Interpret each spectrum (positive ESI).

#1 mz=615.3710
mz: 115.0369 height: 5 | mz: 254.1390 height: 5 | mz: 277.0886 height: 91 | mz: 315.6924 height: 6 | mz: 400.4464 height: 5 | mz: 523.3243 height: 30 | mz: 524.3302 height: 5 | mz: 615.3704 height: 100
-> Tentative composition C30H56NaO11+. Elutes at 360 s.
Annotated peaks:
  615.3704 = precursor
  277.0886 = C9H18NaO8+
  115.0369 = C3H8NaO3+

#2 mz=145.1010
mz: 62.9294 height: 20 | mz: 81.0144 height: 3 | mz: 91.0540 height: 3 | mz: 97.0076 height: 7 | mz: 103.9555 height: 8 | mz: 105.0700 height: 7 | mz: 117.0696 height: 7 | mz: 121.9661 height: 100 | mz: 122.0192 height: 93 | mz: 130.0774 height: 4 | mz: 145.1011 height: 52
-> Tentative composition C11H13+. May be an in-source fragment. Some main peaks are unassigned, so the spectrum may be mixed. Elutes at 361 s.

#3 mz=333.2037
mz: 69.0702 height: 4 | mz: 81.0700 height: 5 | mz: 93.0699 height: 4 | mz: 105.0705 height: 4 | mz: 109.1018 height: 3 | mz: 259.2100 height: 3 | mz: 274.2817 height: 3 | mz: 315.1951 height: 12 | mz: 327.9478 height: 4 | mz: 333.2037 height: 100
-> Ion formula C18H30NaO4+; adduct and structure open. This scan alone may not settle the call. Elutes at 362 s.

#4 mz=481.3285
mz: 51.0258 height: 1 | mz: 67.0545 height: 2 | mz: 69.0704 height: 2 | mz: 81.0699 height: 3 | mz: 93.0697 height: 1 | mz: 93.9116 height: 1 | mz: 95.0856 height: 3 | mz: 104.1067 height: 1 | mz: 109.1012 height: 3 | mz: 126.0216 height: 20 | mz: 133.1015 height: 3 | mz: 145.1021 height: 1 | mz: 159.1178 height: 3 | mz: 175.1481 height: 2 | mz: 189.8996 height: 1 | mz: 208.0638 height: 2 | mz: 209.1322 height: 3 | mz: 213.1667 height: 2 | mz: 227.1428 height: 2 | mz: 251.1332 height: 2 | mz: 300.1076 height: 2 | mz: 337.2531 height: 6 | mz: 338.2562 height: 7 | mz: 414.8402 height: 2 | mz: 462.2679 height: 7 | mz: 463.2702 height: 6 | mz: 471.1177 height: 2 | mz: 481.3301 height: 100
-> Ion formula C29H46NaO4+; adduct and structure open. Another ion of the same compound would help confirm this. Elutes at 364 s.

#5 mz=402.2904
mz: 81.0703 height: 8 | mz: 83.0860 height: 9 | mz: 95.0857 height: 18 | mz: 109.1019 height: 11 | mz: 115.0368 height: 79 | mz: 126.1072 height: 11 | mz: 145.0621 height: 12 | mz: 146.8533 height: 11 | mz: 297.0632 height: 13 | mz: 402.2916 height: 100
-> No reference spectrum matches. Formula: undetermined. Fragments with one fitting formula: 95.0857 C7H11+, 83.0860 C6H11+, 81.0703 C6H9+. Elutes at 365 s.

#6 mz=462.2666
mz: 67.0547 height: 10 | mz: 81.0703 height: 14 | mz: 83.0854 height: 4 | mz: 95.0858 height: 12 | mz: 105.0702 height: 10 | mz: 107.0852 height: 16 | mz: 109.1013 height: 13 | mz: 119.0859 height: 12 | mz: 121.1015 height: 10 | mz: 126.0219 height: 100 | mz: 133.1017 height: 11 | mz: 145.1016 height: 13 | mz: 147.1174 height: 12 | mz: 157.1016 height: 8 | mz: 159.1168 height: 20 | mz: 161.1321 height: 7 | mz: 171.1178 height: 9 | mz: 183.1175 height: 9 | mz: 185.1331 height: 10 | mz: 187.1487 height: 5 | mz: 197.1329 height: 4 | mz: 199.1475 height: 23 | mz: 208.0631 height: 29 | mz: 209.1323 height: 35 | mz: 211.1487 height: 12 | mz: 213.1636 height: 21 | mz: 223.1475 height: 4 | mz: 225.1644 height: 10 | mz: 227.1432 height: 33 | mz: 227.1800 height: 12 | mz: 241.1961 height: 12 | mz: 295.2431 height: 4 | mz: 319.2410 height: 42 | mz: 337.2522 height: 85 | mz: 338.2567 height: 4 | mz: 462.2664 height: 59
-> Tentative composition C26H40NO4S+. Elutes at 365 s.
Annotated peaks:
  462.2664 = precursor
  337.2522 = C24H33O+
  319.2410 = C24H31+
  295.2431 = C22H31+
  227.1800 = C17H23+
  227.1432 = C16H19O+
  225.1644 = C17H21+
  223.1475 = C17H19+
  213.1636 = C16H21+
  211.1487 = C16H19+
  209.1323 = C16H17+
  208.0631 = C7H14NO4S+
  199.1475 = C15H19+
  197.1329 = C15H17+
  187.1487 = C14H19+
  185.1331 = C14H17+
  183.1175 = C14H15+
  161.1321 = C12H17+
  159.1168 = C12H15+
  157.1016 = C12H13+
  147.1174 = C11H15+
  145.1016 = C11H13+
  133.1017 = C10H13+
  126.0219 = C2H8NO3S+
  121.1015 = C9H13+
  119.0859 = C9H11+
  109.1013 = C8H13+
  107.0852 = C8H11+
  105.0702 = C8H9+
  95.0858 = C7H11+
  83.0854 = C6H11+
  81.0703 = C6H9+
  67.0547 = C5H7+

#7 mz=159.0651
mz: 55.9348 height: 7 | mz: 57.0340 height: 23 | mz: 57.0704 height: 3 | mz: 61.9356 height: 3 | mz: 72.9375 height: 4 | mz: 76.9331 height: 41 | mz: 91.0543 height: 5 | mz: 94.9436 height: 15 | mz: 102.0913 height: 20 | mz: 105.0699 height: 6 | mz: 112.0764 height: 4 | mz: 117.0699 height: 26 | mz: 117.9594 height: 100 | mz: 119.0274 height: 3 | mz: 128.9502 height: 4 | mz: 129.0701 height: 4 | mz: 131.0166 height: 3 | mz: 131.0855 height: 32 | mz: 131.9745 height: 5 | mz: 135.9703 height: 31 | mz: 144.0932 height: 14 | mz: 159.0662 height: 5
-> Reads as inorganic or metal-containing ion. This scan alone may not settle the call. Elutes at 365 s.

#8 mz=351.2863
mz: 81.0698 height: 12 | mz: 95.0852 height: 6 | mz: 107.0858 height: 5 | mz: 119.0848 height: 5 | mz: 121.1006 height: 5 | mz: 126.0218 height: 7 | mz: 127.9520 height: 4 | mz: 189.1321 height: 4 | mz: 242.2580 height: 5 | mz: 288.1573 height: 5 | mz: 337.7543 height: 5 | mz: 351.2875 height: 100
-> Tentative composition C20H40NaO3+. This scan alone may not settle the call. Elutes at 366 s.
Chance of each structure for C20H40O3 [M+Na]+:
  14% Glycol stearate, CCCCCCCCCCCCCCCCCC(=O)OCCO
  5% methyl 19-hydroxynonadecanoate, COC(=O)CCCCCCCCCCCCCCCCCCO
  81% not listed
Annotated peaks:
  351.2875 = precursor
  121.1006 = C9H13+
  119.0848 = C9H11+
  107.0858 = C8H11+
  95.0852 = C7H11+
  81.0698 = C6H9+

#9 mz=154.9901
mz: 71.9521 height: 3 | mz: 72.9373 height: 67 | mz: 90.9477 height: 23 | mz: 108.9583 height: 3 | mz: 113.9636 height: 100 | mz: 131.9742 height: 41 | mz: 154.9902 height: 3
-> Reads as inorganic or metal-containing ion. Elutes at 366 s.

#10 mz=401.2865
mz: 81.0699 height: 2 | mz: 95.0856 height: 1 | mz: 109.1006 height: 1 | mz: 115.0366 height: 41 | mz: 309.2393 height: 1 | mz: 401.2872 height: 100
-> Tentative composition C20H42NaO6+. Elutes at 368 s.
Annotated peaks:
  401.2872 = precursor
  115.0366 = C3H8NaO3+
  81.0699 = C6H9+

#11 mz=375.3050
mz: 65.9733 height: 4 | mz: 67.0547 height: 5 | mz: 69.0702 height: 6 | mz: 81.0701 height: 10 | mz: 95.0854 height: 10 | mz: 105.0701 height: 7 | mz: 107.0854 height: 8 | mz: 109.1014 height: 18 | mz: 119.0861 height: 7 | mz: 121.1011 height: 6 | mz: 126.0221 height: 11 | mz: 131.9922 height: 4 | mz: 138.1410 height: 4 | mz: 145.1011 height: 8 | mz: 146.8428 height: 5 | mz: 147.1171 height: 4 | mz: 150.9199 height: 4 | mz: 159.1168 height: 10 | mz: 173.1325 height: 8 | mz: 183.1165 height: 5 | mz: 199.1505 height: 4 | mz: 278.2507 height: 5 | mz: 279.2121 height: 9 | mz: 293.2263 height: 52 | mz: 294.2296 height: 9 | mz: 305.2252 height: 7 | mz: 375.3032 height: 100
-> Tentative composition C28H39+. Another ion of the same compound would help confirm this. Elutes at 370 s.
Annotated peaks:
  375.3032 = precursor
  305.2252 = C23H29+ (loss of C5H10)
  293.2263 = C22H29+ (loss of C6H10)
  183.1165 = C14H15+
  173.1325 = C13H17+
  159.1168 = C12H15+
  147.1171 = C11H15+
  145.1011 = C11H13+
  121.1011 = C9H13+
  119.0861 = C9H11+
  109.1014 = C8H13+
  107.0854 = C8H11+
  105.0701 = C8H9+
  95.0854 = C7H11+
  81.0701 = C6H9+
  69.0702 = C5H9+
  67.0547 = C5H7+

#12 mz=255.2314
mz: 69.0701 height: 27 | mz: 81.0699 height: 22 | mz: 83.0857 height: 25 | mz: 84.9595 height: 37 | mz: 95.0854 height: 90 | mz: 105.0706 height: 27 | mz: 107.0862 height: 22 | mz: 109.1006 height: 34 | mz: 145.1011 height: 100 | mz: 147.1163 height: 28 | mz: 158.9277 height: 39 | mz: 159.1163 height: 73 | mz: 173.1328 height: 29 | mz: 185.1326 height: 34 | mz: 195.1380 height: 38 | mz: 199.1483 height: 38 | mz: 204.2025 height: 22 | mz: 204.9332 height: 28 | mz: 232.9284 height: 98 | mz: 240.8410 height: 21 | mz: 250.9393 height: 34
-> Tentative composition C16H31O2+. This scan alone may not settle the call. Elutes at 372 s.

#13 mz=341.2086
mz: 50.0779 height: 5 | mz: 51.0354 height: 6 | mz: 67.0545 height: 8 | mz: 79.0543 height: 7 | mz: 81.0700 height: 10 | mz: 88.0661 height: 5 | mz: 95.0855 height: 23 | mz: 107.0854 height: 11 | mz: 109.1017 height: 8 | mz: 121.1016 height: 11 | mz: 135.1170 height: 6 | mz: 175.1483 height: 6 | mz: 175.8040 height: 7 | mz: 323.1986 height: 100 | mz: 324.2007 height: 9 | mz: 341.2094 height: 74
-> Ion C20H30NaO3+, likely [M+Na]+ of C20H30O3; structure open. Elutes at 373 s.
Chance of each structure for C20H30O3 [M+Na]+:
  6% 12-Hydroxyabietic acid, CC(C)C1=CC2=CCC3C(C)(C(=O)O)CCCC3(C)C2CC1O
  6% (Ent-7alpha)-7-Hydroxy-8(14),15-pimaradien-19-oic acid, C=CC1(C)C=C2C(O)CC3C(C)(C(=O)O)CCCC3(C)C2CC1
  88% not listed
Annotated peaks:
  341.2094 = precursor
  323.1986 = C20H28NaO2+ (loss of H2O)
  175.1483 = C13H19+
  135.1170 = C10H15+
  121.1016 = C9H13+
  109.1017 = C8H13+
  107.0854 = C8H11+
  95.0855 = C7H11+
  81.0700 = C6H9+
  79.0543 = C6H7+
  67.0545 = C5H7+

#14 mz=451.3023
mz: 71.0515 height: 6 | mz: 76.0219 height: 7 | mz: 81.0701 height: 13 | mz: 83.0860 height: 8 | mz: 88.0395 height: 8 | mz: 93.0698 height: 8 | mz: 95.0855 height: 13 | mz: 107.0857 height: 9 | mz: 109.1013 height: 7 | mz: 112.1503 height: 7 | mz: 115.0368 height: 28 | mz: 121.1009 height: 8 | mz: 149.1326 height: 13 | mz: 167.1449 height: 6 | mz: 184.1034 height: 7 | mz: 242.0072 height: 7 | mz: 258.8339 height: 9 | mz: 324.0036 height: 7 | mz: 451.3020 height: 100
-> Ion C24H44NaO6+, likely [M+Na]+ of C24H44O6; structure open. Elutes at 373 s.
Chance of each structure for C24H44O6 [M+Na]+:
  32% Sorbitan monooleate, CCCCCCCCC=CCCCCCCCC(=O)OCC(O)C1OCC(O)C1O
  68% not listed
Annotated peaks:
  451.3020 = precursor
  149.1326 = C11H17+
  121.1009 = C9H13+
  115.0368 = C3H8NaO3+
  109.1013 = C8H13+
  107.0857 = C8H11+
  95.0855 = C7H11+
  93.0698 = C7H9+
  83.0860 = C6H11+
  81.0701 = C6H9+

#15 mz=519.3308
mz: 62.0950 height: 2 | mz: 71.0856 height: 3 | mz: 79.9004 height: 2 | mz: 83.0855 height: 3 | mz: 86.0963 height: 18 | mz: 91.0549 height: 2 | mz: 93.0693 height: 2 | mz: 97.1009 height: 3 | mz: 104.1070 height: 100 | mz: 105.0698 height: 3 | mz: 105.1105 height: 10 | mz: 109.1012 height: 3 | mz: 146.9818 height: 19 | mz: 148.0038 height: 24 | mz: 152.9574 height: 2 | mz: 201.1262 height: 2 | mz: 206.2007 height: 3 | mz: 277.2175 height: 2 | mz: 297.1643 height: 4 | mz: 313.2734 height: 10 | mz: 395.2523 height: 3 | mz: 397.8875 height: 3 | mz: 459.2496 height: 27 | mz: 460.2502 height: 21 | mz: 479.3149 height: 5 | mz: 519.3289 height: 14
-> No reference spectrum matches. Formula: undetermined. Fragments with one fitting formula: 104.1070 C5H14NO+, 86.0963 C5H12N+. Elutes at 375 s.

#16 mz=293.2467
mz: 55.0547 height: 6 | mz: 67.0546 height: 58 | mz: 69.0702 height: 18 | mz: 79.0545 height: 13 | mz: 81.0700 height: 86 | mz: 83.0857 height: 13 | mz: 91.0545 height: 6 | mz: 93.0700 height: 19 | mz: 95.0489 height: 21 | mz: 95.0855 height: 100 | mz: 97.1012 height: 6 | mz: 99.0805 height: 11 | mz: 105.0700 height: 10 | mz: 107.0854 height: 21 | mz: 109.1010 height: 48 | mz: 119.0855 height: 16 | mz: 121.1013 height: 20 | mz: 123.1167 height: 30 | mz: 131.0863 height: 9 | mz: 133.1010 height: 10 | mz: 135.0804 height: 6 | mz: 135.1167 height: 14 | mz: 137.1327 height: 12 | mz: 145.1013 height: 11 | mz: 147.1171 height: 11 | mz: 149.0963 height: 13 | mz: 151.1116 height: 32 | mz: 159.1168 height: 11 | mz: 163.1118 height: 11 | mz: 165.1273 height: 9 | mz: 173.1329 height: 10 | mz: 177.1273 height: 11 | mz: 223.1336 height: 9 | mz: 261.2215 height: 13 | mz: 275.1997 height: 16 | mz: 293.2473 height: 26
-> Tentatively the lipid FA 18:3 methyl ester (C19H32O2, [M+H]+). Elutes at 376 s.
Annotated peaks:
  293.2473 = precursor
  261.2215 = C18H29O+ (loss of CH4O)
  177.1273 = C12H17O+
  165.1273 = C11H17O+
  163.1118 = C11H15O+
  159.1168 = C12H15+
  151.1116 = C10H15O+
  149.0963 = C10H13O+
  147.1171 = C11H15+
  145.1013 = C11H13+
  137.1327 = C10H17+
  135.1167 = C10H15+
  135.0804 = C9H11O+
  133.1010 = C10H13+
  131.0863 = C10H11+
  123.1167 = C9H15+
  121.1013 = C9H13+
  119.0855 = C9H11+
  109.1010 = C8H13+
  107.0854 = C8H11+
  105.0700 = C8H9+
  99.0805 = C6H11O+
  97.1012 = C7H13+
  95.0855 = C7H11+
  95.0489 = C6H7O+
  93.0700 = C7H9+
  91.0545 = C7H7+
  83.0857 = C6H11+
  81.0700 = C6H9+
  79.0545 = C6H7+
  69.0702 = C5H9+
  67.0546 = C5H7+
  55.0547 = C4H7+

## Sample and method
Organism or sample type: Mus musculus
Acquired on: Q Exactive
Preparation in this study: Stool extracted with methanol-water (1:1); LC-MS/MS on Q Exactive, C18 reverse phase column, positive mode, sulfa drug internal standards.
Sample metadata: extract: methanol-water (1:1); latitude and longitude as deposited: 42.06 N, 87.67 W; time: pre sleep deprivation; strain: C57BL/6N; sleep: sleep deprivation; material: stool; method: C18 reverse phase, positive mode, Q Exactive; treatment: MV
Dataset: ONR Primary - Stool
Accession: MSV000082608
